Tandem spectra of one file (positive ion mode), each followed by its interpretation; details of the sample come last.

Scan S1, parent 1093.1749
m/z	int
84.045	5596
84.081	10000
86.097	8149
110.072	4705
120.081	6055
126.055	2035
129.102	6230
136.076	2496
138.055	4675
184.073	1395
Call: Small ions: 120.081 C8H10N+, 110.072 C5H8N3+, 86.097 C5H12N+, 84.081 C5H10N+, 84.045 C4H6NO+. Possible markers: 120.081 (phenylalanine immonium), 110.072 (histidine immonium), 84.081 (lysine or pipecolate immonium). tR 352 s.

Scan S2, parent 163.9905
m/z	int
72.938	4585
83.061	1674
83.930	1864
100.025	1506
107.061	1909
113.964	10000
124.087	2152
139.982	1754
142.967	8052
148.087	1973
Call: Likely iron adduct ion: FeC5H6N3+. Confidence 0.95. tR 352 s.

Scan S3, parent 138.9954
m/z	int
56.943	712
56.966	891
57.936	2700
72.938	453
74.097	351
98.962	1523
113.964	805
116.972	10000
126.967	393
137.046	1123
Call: Likely inorganic or metal-containing ion. Confidence 0.80. tR 352 s.

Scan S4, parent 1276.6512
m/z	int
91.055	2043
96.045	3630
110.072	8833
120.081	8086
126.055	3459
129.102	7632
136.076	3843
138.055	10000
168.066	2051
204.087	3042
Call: Small ions: 136.076 C8H10NO+, 126.055 C6H8NO2+, 120.081 C8H10N+, 110.072 C5H8N3+, 96.045 C5H6NO+, 91.055 C7H7+. Possible markers: 136.076 (tyrosine immonium), 120.081 (phenylalanine immonium), 110.072 (histidine immonium). tR 355 s.

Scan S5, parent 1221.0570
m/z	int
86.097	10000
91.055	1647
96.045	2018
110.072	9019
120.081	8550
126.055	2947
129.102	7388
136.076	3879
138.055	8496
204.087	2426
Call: Small ions: 120.081 C8H10N+, 110.072 C5H8N3+, 96.045 C5H6NO+, 91.055 C7H7+, 86.097 C5H12N+. Possible markers: 120.081 (phenylalanine immonium), 110.072 (histidine immonium), 91.055 (benzyl or tropylium). tR 356 s.

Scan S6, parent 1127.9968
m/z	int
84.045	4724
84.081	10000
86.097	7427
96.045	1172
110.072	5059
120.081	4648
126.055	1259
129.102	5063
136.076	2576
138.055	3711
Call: Small ions: 120.081 C8H10N+, 110.072 C5H8N3+, 96.045 C5H6NO+, 86.097 C5H12N+, 84.081 C5H10N+, 84.045 C4H6NO+. Possible markers: 120.081 (phenylalanine immonium), 110.072 (histidine immonium), 86.097 (leucine or isoleucine immonium). tR 358 s.

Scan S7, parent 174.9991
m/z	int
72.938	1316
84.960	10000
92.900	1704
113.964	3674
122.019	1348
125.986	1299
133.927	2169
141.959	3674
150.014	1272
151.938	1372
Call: Likely inorganic or metal-containing ion. Confidence 0.80. tR 363 s.

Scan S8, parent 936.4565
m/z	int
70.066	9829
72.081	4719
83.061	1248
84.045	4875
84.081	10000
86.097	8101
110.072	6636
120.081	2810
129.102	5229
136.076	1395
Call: Small ions: 120.081 C8H10N+, 110.072 C5H8N3+, 86.097 C5H12N+, 84.081 C5H10N+, 84.045 C4H6NO+, 83.061 C4H7N2+, 72.081 C4H10N+, 70.066 C4H8N+. Possible markers: 120.081 (phenylalanine immonium), 110.072 (histidine immonium), 86.097 (leucine or isoleucine immonium). tR 363 s.

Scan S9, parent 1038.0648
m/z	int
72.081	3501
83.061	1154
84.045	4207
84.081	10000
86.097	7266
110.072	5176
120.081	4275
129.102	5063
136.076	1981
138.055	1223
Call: Small ions: 120.081 C8H10N+, 110.072 C5H8N3+, 86.097 C5H12N+, 84.081 C5H10N+, 84.045 C4H6NO+, 83.061 C4H7N2+, 72.081 C4H10N+. Possible markers: 120.081 (phenylalanine immonium), 110.072 (histidine immonium), 84.081 (lysine or pipecolate immonium). tR 364 s.

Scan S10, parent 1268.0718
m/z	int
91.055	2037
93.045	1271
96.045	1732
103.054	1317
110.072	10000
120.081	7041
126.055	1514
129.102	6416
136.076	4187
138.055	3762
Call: Small ions: 120.081 C8H10N+, 110.072 C5H8N3+, 103.054 C8H7+, 96.045 C5H6NO+, 93.045 C5H5N2+, 91.055 C7H7+. Possible markers: 120.081 (phenylalanine immonium), 110.072 (histidine immonium), 91.055 (benzyl or tropylium). tR 364 s.

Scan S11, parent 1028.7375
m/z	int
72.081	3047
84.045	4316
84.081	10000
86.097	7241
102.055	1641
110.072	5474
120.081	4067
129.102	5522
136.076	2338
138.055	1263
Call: Small ions: 120.081 C8H10N+, 110.072 C5H8N3+, 102.055 C4H8NO2+, 86.097 C5H12N+, 84.081 C5H10N+, 84.045 C4H6NO+, 72.081 C4H10N+. Possible markers: 120.081 (phenylalanine immonium), 110.072 (histidine immonium), 86.097 (leucine or isoleucine immonium). tR 366 s.

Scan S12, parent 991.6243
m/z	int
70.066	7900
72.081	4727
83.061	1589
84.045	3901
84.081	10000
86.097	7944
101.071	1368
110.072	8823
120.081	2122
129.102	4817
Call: Small ions: 120.081 C8H10N+, 110.072 C5H8N3+, 101.071 C4H9N2O+, 86.097 C5H12N+, 84.081 C5H10N+, 84.045 C4H6NO+, 83.061 C4H7N2+, 72.081 C4H10N+, 70.066 C4H8N+. Possible markers: 120.081 (phenylalanine immonium), 110.072 (histidine immonium), 86.097 (leucine or isoleucine immonium). tR 367 s.

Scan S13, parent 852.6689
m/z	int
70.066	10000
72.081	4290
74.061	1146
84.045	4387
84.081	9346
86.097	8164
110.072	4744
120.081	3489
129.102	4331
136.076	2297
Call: Small ions: 120.081 C8H10N+, 110.072 C5H8N3+, 86.097 C5H12N+, 84.081 C5H10N+, 84.045 C4H6NO+, 74.061 C3H8NO+, 72.081 C4H10N+, 70.066 C4H8N+. Possible markers: 120.081 (phenylalanine immonium), 110.072 (histidine immonium), 84.081 (lysine or pipecolate immonium). tR 367 s.

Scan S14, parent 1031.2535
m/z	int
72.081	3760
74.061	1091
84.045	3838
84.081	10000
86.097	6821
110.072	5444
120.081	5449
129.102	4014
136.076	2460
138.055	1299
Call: Small ions: 120.081 C8H10N+, 110.072 C5H8N3+, 86.097 C5H12N+, 84.081 C5H10N+, 84.045 C4H6NO+, 74.061 C3H8NO+, 72.081 C4H10N+. Possible markers: 120.081 (phenylalanine immonium), 110.072 (histidine immonium), 86.097 (leucine or isoleucine immonium). tR 368 s.

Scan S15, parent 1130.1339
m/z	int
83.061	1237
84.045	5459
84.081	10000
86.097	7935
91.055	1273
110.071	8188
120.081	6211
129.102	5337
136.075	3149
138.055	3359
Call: Small ions: 120.081 C8H10N+, 110.071 C5H8N3+, 91.055 C7H7+, 86.097 C5H12N+, 84.081 C5H10N+, 84.045 C4H6NO+, 83.061 C4H7N2+. Possible markers: 120.081 (phenylalanine immonium), 110.071 (histidine immonium), 86.097 (leucine or isoleucine immonium). tR 372 s.

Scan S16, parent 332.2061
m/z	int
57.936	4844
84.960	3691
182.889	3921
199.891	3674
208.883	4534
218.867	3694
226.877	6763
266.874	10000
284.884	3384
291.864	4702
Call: No confident match or formula. tR 378 s.

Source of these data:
Sample origin: Mus musculus
MS platform: Q Exactive
Preparation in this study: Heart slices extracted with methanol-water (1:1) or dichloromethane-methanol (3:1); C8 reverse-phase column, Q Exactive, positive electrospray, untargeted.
Sample metadata: material: heart slices; method: C8 column, positive mode, Q Exactive; extract: methanol-water (1:1); latitude and longitude as deposited: 35.19 N, 97.44 W
Title: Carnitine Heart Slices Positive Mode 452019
